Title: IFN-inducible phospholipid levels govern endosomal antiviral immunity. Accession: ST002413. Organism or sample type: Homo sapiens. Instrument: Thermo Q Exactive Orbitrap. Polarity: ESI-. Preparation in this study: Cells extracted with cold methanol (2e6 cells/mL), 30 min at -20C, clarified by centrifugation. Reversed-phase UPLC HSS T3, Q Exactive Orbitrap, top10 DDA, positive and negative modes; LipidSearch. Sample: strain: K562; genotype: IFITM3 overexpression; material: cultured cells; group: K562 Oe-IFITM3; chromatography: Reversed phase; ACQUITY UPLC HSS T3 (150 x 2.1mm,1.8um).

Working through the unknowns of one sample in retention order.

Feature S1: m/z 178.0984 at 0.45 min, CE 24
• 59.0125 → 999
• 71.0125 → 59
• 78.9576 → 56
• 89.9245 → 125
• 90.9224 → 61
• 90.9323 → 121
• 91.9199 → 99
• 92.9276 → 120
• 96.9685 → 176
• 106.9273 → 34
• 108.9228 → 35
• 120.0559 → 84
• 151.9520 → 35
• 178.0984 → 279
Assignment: Candidate ion formulas, none certain: C9H12N3O- (32% of fragment height). The spectrum may be mixed.

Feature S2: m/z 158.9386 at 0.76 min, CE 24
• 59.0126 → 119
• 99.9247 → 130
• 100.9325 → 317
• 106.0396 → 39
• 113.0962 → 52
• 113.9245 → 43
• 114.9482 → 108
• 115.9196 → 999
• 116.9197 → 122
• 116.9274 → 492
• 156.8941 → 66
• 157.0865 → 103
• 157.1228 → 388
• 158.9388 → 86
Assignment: Likely inorganic or metal-containing ion. Estimated probability 0.80. The spectrum may be mixed.

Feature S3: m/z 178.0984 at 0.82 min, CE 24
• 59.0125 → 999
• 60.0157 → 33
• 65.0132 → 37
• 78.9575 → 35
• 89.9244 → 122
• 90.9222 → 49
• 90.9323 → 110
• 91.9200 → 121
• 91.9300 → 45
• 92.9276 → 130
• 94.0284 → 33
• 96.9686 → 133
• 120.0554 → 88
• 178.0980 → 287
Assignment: Candidate ion formulas, none certain: C9H12N3O- (28% of fragment height). The spectrum may be mixed.

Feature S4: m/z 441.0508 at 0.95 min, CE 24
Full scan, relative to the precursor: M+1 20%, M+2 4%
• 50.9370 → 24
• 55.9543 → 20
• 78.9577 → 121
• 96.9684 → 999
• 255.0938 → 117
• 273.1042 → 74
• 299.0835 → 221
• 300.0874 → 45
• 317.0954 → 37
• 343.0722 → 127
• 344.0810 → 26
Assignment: Neutral losses: H3PO4 to 343.0722. Candidate ion formulas, none certain: C18H19O9P2- (92% of fragment height). Top candidate: [M-H]- of C18H20O9P2. Assuming C18H19O9P2-: fragment formulas: 343.0722 C18H16O5P-, 299.0835 C17H16O3P-, 96.9684 H2O4P-, 78.9577 O3P-.

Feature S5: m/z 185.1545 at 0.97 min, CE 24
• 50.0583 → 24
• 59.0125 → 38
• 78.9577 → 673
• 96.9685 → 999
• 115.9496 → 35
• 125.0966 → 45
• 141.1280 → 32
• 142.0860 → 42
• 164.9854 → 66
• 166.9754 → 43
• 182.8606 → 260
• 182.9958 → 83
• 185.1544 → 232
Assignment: Ion formula probably C11H21O2-. This scan alone may not settle the call. Much of the strong signal is not assigned to this ion. The spectrum may be mixed.

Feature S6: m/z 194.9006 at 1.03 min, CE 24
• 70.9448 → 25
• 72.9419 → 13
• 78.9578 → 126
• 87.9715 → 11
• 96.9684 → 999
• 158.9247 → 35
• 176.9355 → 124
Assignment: Likely inorganic or metal-containing ion. Estimated probability 0.80. The spectrum may be mixed.

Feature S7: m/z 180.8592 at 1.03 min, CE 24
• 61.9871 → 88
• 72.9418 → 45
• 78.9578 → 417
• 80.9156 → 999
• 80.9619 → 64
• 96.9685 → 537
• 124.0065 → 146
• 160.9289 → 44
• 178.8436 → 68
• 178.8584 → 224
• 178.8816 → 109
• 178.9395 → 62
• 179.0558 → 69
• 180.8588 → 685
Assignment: Likely inorganic or metal-containing ion. Estimated probability 0.65.

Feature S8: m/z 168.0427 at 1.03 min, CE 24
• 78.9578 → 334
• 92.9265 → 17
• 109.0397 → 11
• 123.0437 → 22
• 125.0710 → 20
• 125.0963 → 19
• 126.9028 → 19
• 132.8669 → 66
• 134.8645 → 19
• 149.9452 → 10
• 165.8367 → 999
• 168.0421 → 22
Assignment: Ion formula probably C4H11NO4P-. This scan alone may not settle the call. The spectrum may be mixed.

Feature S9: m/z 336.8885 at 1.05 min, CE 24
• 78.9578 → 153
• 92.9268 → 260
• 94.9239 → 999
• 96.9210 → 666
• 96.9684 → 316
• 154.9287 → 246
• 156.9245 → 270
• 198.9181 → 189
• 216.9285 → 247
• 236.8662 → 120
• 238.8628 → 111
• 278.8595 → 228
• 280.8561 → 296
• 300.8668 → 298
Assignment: Likely inorganic or metal-containing ion. Estimated probability 0.65.

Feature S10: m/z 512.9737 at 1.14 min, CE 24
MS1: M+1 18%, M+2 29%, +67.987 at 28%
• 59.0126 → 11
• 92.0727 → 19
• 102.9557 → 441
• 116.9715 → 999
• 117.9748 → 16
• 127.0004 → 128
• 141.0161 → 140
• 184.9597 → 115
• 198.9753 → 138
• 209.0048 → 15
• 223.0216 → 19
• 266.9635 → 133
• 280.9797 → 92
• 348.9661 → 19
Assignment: Likely inorganic or metal-containing ion. Estimated probability 0.65.

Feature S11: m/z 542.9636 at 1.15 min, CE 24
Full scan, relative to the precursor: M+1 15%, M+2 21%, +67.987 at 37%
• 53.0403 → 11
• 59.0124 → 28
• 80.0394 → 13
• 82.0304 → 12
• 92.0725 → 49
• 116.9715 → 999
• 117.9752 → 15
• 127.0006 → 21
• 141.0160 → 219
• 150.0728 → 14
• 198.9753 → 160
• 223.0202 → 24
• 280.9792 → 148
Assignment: Likely inorganic or metal-containing ion. Estimated probability 0.80.

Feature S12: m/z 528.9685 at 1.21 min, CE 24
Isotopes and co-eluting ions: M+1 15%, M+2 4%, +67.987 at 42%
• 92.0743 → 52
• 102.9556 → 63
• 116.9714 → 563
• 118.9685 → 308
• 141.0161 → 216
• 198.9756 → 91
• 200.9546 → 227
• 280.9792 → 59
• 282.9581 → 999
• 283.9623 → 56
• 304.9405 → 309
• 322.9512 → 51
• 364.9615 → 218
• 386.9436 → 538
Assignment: Likely inorganic or metal-containing ion. Estimated probability 0.80.

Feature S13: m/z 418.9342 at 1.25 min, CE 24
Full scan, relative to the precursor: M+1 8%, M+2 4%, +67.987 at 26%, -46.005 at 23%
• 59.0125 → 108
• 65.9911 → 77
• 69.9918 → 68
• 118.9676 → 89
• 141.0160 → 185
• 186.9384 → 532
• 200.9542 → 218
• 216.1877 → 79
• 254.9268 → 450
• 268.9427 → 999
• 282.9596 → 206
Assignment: Likely inorganic or metal-containing ion. Estimated probability 0.80.

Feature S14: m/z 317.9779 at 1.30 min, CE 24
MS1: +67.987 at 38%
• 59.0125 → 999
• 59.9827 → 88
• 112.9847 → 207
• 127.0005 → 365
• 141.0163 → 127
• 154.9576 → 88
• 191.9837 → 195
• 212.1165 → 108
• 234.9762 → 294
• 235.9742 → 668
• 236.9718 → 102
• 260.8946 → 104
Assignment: Candidate ion formulas, none certain: C10H9ClN3O3S2- (84% of fragment height).

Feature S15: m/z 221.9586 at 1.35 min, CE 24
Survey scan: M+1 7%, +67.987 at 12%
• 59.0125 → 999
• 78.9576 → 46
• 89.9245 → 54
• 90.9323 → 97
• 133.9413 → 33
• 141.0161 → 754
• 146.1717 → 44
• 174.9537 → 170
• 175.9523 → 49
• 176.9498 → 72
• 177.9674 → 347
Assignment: Likely inorganic or metal-containing ion. Estimated probability 0.80.
